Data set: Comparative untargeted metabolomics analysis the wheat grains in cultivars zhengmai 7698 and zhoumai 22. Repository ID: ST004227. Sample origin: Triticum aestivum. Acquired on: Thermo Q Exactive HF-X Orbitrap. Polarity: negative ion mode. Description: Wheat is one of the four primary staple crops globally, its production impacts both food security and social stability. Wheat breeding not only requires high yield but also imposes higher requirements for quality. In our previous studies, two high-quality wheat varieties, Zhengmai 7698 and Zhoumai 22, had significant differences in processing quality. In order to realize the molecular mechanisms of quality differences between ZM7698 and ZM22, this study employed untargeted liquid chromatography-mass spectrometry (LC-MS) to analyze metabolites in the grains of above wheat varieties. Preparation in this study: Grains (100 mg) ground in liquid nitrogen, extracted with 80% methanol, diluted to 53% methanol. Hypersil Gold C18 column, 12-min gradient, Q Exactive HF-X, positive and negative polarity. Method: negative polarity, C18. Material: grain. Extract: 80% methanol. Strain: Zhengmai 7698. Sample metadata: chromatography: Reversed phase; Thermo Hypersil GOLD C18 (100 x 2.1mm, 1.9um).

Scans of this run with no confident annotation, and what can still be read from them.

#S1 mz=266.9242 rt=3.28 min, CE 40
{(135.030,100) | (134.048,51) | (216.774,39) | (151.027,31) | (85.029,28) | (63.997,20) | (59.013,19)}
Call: No confident match or formula. The spectrum may be mixed.

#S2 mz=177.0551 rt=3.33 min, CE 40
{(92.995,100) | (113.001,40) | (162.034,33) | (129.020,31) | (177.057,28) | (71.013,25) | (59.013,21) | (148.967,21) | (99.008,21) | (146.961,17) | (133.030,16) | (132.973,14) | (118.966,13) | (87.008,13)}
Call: Not annotated. The spectrum may be mixed.

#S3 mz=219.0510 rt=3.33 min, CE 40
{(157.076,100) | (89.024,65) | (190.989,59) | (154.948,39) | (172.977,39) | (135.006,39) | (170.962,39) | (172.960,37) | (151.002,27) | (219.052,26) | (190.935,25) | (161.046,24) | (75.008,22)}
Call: Tentative composition C8H11O7-. This ion alone may not settle the call. The spectrum may be mixed.

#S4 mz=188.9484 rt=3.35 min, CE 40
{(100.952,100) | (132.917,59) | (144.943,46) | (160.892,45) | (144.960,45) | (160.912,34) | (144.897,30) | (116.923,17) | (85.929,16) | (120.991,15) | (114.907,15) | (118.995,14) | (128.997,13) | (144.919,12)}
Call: Reads as inorganic or metal-containing ion. The spectrum may be mixed.

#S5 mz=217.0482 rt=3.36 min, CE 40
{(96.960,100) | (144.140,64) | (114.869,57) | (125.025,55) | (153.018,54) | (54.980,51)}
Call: The ion is C6H14ClO6-. This ion alone may not settle the call. The spectrum may be mixed.

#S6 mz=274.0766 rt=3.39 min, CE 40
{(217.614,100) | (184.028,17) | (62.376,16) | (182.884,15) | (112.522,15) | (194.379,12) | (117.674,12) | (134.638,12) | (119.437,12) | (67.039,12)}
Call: Tentative composition C10H13N2O7-. What was isolated is the M+1 isotope of that ion. The spectrum may be mixed.

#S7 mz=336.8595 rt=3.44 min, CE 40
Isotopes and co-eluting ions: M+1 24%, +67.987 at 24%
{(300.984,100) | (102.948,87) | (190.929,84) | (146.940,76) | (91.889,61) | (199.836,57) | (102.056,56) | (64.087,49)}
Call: Reads as inorganic or metal-containing ion.

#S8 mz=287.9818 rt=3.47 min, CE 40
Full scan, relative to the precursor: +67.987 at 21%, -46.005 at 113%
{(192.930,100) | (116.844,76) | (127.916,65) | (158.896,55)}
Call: Reads as inorganic or metal-containing ion.
